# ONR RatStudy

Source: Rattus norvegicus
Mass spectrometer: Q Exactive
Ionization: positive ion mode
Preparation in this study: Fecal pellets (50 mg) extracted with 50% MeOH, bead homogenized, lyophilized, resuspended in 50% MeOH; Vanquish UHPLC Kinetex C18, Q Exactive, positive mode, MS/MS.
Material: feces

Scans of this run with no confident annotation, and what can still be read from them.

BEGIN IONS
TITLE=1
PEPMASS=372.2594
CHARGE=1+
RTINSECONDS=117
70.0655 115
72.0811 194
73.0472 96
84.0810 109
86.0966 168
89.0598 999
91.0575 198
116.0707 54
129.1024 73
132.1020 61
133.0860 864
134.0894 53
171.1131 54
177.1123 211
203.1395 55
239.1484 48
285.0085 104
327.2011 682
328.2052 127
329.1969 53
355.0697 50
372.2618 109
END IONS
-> Ion C16H38NO8+, likely [M+NH4]+ of C16H34O8; structure open. Class: Organooxygen compounds. (p = 0.83).
Candidates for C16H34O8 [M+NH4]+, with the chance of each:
CCOCCOCCOCCOCCOCCOCCOCCO (0.30)
CCC(O)COCCOCCOCCOCCOCCOCCO (0.05)
something else (0.65)
Peak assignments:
89.0598: C4H9O2+
133.0860: C6H13O3+
177.1123: C8H17O4+
239.1484: C10H23O6+
327.2011: C14H31O8+
372.2618: precursor

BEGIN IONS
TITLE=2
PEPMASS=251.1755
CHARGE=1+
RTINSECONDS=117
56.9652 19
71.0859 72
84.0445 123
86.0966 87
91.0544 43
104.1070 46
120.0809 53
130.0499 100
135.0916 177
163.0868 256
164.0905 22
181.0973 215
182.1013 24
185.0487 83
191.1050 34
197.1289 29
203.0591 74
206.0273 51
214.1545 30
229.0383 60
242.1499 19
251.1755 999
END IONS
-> Ion C14H23N2O2+, likely [M+H]+ of C14H22N2O2; structure open. (p = 0.80).
Peak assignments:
71.0859: C5H11+
84.0445: C4H6NO+
86.0966: C5H12N+
91.0544: C7H7+
104.1070: C5H14NO+
120.0809: C8H10N+
135.0916: C8H11N2+
163.0868: C9H11N2O+
181.0973: C9H13N2O2+
197.1289: C10H17N2O2+
251.1755: precursor

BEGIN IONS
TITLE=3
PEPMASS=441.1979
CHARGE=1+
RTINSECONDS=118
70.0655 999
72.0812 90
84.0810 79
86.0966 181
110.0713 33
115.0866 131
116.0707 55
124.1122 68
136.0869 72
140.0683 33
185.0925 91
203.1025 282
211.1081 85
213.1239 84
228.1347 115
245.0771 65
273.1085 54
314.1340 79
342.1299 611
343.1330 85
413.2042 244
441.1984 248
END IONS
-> Mass differences fit CO to 413.2042. By mass alone: 136.0869 C7H10N3+, 124.1122 C8H14N+, 116.0707 C5H10NO2+, 115.0866 C5H11N2O+, 86.0966 C5H12N+, 84.0810 C5H10N+, 72.0812 C4H10N+, 70.0655 C4H8N+. Commonly read as 86.0966 (leucine or isoleucine immonium), 70.0655 (proline immonium), though other structures fit. Candidate ion formulas, none certain: C19H29N4O8+ (94% of fragment height). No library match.

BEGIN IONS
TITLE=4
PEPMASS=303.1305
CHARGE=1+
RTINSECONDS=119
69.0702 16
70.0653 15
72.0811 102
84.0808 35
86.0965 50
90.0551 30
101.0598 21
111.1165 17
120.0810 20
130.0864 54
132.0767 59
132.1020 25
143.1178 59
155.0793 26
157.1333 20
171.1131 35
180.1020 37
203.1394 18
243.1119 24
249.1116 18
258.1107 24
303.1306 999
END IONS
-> By mass alone: 132.1020 C6H14NO2+, 130.0864 C6H12NO2+, 120.0810 C8H10N+, 111.1165 C8H15+, 101.0598 C5H9O2+, 90.0551 C3H8NO2+, 86.0965 C5H12N+, 84.0808 C5H10N+, 72.0811 C4H10N+, 70.0653 C4H8N+, 69.0702 C5H9+. Commonly read as 120.0810 (phenylalanine immonium), 86.0965 (leucine or isoleucine immonium), 84.0808 (lysine or pipecolate immonium), though other structures fit. Formula: undetermined. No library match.

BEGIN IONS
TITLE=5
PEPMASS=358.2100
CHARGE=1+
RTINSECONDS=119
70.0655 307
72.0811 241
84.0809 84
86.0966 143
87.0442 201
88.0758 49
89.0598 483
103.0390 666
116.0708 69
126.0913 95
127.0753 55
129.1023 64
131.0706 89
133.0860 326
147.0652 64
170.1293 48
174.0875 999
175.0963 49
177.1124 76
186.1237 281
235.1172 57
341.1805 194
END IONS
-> By mass alone: 133.0860 C6H13O3+, 131.0706 C6H11O3+, 129.1023 C6H13N2O+, 116.0708 C5H10NO2+, 103.0390 C4H7O3+, 89.0598 C4H9O2+, 87.0442 C4H7O2+, 86.0966 C5H12N+, 84.0809 C5H10N+, 72.0811 C4H10N+, 70.0655 C4H8N+. Commonly read as 133.0860 (polyethylene glycol unit), 89.0598 (polyethylene glycol unit), 70.0655 (proline immonium), though other structures fit. Candidate ion formulas, none certain: C15H28N5O5+ (100% of fragment height). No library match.

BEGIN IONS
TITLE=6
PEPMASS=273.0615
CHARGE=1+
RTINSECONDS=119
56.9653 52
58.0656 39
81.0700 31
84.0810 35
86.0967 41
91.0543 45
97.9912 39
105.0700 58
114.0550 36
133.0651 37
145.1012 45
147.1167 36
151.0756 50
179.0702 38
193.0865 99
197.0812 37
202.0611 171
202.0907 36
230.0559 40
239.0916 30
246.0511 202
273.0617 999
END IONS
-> Ion formula probably C12H9N4O4+. This scan alone may not settle the call.

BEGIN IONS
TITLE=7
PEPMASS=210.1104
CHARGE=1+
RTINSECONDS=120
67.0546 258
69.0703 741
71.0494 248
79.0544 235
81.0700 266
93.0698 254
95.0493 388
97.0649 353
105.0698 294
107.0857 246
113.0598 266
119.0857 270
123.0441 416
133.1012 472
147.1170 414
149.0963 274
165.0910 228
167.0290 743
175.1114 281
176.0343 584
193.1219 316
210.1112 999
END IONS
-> Ion formula probably C9H17NNaO3+. Another ion of the same compound would help confirm this. (p = 0.82).
Peak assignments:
67.0546: C5H7+
69.0703: C5H9+
71.0494: C4H7O+
79.0544: C6H7+
81.0700: C6H9+
93.0698: C7H9+
95.0493: C6H7O+
97.0649: C6H9O+
105.0698: C8H9+
107.0857: C8H11+
113.0598: C6H9O2+
119.0857: C9H11+
123.0441: C7H7O2+
210.1112: precursor

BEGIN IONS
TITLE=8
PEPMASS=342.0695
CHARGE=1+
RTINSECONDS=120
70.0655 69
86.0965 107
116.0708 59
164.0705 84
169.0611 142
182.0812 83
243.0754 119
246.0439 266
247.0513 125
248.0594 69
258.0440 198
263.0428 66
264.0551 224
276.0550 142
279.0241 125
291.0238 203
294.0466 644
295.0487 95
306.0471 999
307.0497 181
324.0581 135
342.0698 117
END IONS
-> Mass differences fit H2O to 324.0581. By mass alone: 116.0708 C5H10NO2+, 86.0965 C5H12N+, 70.0655 C4H8N+. Formula: undetermined. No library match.

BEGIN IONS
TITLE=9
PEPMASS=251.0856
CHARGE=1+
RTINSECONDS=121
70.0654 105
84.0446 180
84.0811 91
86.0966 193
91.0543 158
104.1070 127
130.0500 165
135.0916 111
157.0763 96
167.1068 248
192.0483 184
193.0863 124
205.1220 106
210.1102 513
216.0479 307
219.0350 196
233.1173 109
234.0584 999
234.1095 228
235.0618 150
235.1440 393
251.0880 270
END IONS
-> Mass differences fit NH3 to 234.0584, H2O + NH3 to 216.0479. By mass alone: 157.0763 C10H9N2+, 135.0916 C8H11N2+, 130.0500 C5H8NO3+, 91.0543 C7H7+, 86.0966 C5H12N+, 84.0811 C5H10N+, 84.0446 C4H6NO+, 70.0654 C4H8N+. Commonly read as 91.0543 (benzyl or tropylium), 86.0966 (leucine or isoleucine immonium), 84.0446 (glutamate or glutamine fragment), though other structures fit. Formula: undetermined. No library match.

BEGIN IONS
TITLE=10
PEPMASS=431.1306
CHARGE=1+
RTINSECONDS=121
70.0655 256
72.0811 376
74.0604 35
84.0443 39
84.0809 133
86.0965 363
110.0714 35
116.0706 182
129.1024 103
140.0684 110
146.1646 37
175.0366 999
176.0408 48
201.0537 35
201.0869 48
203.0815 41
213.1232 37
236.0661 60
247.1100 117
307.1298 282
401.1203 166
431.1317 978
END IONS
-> Mass differences fit CH2O to 401.1203. By mass alone: 129.1024 C6H13N2O+, 116.0706 C5H10NO2+, 86.0965 C5H12N+, 84.0809 C5H10N+, 72.0811 C4H10N+, 70.0655 C4H8N+. Commonly read as 86.0965 (leucine or isoleucine immonium), 70.0655 (proline immonium), though other structures fit. Candidate ion formulas, none certain: C18H19N6O7+ (97% of fragment height). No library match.

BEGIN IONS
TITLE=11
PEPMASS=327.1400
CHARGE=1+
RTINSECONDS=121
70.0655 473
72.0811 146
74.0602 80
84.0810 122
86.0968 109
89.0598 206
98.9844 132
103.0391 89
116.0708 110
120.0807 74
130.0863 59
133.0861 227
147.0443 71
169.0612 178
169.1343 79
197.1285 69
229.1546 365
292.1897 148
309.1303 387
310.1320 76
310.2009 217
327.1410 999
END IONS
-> Mass differences fit H2O to 309.1303. Candidate ion formulas, none certain: C11H23N2O9+ (73% of fragment height). The first would be C11H22N2O9 as [M+H]+. Assuming C11H23N2O9+: assigned ions: 309.1303 C11H21N2O8+, 197.1285 C10H17N2O2+, 169.1343 C9H17N2O+, 169.0612 C7H9N2O3+, 147.0443 C9H7O2+, 133.0861 C6H13O3+, 130.0863 C6H12NO2+, 120.0807 C8H10N+, 116.0708 C5H10NO2+, 103.0391 C4H7O3+, 89.0598 C4H9O2+, 86.0968 C5H12N+, 84.0810 C5H10N+, 74.0602 C3H8NO+, 72.0811 C4H10N+, 70.0655 C4H8N+. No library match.

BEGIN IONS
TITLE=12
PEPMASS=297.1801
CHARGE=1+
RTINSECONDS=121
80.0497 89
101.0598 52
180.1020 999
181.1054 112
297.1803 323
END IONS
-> Candidate ion formulas, none certain: C15H25N2O4+ (86% of fragment height). The first would be C15H24N2O4 as [M+H]+. Assuming C15H25N2O4+: peaks explained: 180.1020 C10H14NO2+, 101.0598 C5H9O2+, 80.0497 C5H6N+. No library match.

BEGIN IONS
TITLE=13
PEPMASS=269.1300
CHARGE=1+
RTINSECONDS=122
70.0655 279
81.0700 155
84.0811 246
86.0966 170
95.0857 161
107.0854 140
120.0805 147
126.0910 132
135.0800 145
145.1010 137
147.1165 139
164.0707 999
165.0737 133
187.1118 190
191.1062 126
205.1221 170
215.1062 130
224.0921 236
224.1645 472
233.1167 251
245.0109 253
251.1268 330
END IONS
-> By mass alone: 147.1165 C11H15+, 145.1010 C11H13+, 120.0805 C8H10N+, 107.0854 C8H11+, 95.0857 C7H11+, 86.0966 C5H12N+, 84.0811 C5H10N+, 81.0700 C6H9+, 70.0655 C4H8N+. Commonly read as 86.0966 (leucine or isoleucine immonium), 84.0811 (lysine or pipecolate immonium), 70.0655 (proline immonium), though other structures fit. Formula: undetermined. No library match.

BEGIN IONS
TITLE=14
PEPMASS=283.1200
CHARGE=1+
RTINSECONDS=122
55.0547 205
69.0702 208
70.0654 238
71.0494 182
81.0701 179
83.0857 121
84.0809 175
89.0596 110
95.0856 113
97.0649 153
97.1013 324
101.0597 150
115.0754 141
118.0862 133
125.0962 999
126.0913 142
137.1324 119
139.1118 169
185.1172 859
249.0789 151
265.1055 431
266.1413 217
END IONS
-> By mass alone: 139.1118 C9H15O+, 137.1324 C10H17+, 125.0962 C8H13O+, 118.0862 C5H12NO2+, 115.0754 C6H11O2+, 97.1013 C7H13+, 97.0649 C6H9O+, 95.0856 C7H11+, 89.0596 C4H9O2+, 84.0809 C5H10N+, 83.0857 C6H11+, 81.0701 C6H9+, 71.0494 C4H7O+, 70.0654 C4H8N+, 69.0702 C5H9+, 55.0547 C4H7+. Commonly read as 84.0809 (lysine or pipecolate immonium), 70.0654 (proline immonium), though other structures fit. Formula: undetermined. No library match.

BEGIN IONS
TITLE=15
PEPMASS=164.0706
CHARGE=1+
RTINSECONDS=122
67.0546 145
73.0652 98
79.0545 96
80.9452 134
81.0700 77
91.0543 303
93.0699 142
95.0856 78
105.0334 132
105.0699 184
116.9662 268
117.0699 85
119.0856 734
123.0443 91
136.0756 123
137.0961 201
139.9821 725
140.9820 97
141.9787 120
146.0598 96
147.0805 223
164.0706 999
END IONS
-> Ion formula probably C9H10NO2+. This scan alone may not settle the call. Much of the strong signal is not assigned to this ion.

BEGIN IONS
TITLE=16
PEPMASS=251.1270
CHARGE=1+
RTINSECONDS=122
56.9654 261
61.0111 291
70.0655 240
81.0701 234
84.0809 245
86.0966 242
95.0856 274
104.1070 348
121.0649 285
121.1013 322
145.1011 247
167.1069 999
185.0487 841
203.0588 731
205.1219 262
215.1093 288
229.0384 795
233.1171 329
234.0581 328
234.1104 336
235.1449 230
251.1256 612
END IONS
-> Mass differences fit H2O to 233.1171, CH2O2 to 205.1219. By mass alone: 145.1011 C11H13+, 121.0649 C8H9O+, 104.1070 C5H14NO+, 95.0856 C7H11+, 86.0966 C5H12N+, 84.0809 C5H10N+, 81.0701 C6H9+, 70.0655 C4H8N+. Commonly read as 104.1070 (choline), 86.0966 (leucine or isoleucine immonium), 84.0809 (lysine or pipecolate immonium), though other structures fit. Formula: undetermined. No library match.

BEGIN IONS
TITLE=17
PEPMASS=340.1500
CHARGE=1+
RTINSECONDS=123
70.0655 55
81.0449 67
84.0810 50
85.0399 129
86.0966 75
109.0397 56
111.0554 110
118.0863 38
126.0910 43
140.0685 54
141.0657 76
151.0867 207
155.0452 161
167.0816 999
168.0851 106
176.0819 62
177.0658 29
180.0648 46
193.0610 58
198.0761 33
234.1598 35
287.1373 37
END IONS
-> Ion C15H22N3O6+, likely [M+H]+ of C15H21N3O6; structure open. (p = 0.78).
Peak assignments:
70.0655: C4H8N+
81.0449: C4H5N2+
84.0810: C5H10N+
85.0399: C3H5N2O+
86.0966: C5H12N+
109.0397: C5H5N2O+
111.0554: C5H7N2O+
126.0910: C7H12NO+
141.0657: C6H9N2O2+
151.0867: C8H11N2O+
155.0452: C6H7N2O3+
167.0816: C8H11N2O2+
176.0819: C9H10N3O+
180.0648: C9H10NO3+
193.0610: C9H9N2O3+

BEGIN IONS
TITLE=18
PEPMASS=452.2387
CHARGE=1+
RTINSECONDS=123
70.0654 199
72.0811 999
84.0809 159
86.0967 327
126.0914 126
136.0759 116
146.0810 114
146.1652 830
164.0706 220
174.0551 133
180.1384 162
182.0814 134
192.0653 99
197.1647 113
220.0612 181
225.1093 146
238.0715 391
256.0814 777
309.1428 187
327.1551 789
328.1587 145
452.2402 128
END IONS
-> By mass alone: 146.1652 C7H20N3+, 146.0810 C6H12NO3+, 136.0759 C8H10NO+, 86.0967 C5H12N+, 84.0809 C5H10N+, 72.0811 C4H10N+, 70.0654 C4H8N+. Commonly read as 86.0967 (leucine or isoleucine immonium), 84.0809 (lysine or pipecolate immonium), 70.0654 (proline immonium), though other structures fit. Candidate ion formulas, none certain: C22H34N3O7+ (96% of fragment height). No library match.

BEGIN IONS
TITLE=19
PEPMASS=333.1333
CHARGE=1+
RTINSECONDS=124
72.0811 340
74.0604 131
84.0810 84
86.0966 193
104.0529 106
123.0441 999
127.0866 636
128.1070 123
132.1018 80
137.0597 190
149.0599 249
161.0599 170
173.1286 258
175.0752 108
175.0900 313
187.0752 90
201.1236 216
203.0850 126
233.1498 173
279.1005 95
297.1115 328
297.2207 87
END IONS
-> Mass differences fit 2 H2O to 297.1115. By mass alone: 128.1070 C7H14NO+, 123.0441 C7H7O2+, 86.0966 C5H12N+, 84.0810 C5H10N+, 74.0604 C3H8NO+, 72.0811 C4H10N+. Commonly read as 86.0966 (leucine or isoleucine immonium), though other structures fit. Candidate ion formulas, none certain: C10H27N2O6P2+ (87% of fragment height). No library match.

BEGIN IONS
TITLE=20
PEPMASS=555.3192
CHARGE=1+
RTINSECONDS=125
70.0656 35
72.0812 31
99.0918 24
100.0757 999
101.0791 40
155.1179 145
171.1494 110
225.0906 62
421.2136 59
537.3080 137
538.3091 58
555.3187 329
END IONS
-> Ion formula probably C30H43N4O6+. This scan alone may not settle the call. (p = 0.58).
Peak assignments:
100.0757: C5H10NO+
155.1179: C8H15N2O+
171.1494: C9H19N2O+
225.0906: C15H13O2+
421.2136: C25H29N2O4+
537.3080: C30H41N4O5+
555.3187: precursor

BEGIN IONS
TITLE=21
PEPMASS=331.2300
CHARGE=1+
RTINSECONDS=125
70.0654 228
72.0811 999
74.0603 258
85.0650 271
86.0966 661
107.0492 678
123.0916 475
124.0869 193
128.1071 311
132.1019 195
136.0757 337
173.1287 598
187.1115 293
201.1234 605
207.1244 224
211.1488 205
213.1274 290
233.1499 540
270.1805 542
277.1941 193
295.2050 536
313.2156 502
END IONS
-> By mass alone: 128.1071 C7H14NO+, 124.0869 C6H10N3+, 123.0916 C7H11N2+, 107.0492 C7H7O+, 86.0966 C5H12N+, 85.0650 C5H9O+, 74.0603 C3H8NO+, 72.0811 C4H10N+, 70.0654 C4H8N+. Commonly read as 86.0966 (leucine or isoleucine immonium), 70.0654 (proline immonium), though other structures fit. Formula: undetermined. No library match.

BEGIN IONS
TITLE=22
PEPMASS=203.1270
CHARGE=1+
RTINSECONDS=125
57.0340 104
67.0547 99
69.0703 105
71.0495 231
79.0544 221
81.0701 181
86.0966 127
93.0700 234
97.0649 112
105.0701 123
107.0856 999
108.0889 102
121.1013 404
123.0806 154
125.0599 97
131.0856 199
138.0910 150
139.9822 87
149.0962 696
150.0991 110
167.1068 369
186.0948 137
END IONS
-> Mass differences fit 2 H2O to 167.1068, 3 H2O to 149.0962. By mass alone: 97.0649 C6H9O+, 86.0966 C5H12N+, 81.0701 C6H9+, 71.0495 C4H7O+, 69.0703 C5H9+, 67.0547 C5H7+, 57.0340 C3H5O+. Formula: undetermined. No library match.
